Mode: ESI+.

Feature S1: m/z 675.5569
big peaks [over 50%]: [349.2720]
mid-size peaks [10 to 50%]: [350.2720]
small peaks [up to 10%]: [348.2677 353.2643 [C19H38NaO4+]]
Call: Ion formula probably C40H76NaO6+. Another ion of the same compound would help confirm this. Retention time: 583 s.

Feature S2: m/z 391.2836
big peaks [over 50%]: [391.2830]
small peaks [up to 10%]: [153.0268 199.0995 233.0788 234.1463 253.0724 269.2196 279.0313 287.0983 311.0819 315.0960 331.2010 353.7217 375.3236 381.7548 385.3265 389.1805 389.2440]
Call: Ion formula probably C22H40NaO4+. Another ion of the same compound would help confirm this. Retention time: 666 s.

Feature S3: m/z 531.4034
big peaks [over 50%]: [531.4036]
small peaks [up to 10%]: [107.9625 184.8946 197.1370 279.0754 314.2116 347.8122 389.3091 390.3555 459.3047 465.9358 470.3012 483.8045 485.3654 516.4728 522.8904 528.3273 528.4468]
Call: Ion formula probably C31H56NaO5+. Another ion of the same compound would help confirm this. Retention time: 711 s.

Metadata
Source: Mus musculus
Acquired on: maXis
Study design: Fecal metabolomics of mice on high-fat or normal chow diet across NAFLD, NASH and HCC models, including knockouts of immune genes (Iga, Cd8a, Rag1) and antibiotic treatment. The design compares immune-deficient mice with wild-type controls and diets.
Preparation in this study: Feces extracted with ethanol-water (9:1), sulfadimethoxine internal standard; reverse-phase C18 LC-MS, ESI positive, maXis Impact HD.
Treatment: normal chow diet
Material: feces
Time: 11 months
Strain: C57Bl/6
Method: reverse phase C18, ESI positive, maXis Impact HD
Antibiotics: none
Health: NASH, adenomas, no IgA
Extract: ethanol-water (9:1)
Genotype: Iga knockout
Study: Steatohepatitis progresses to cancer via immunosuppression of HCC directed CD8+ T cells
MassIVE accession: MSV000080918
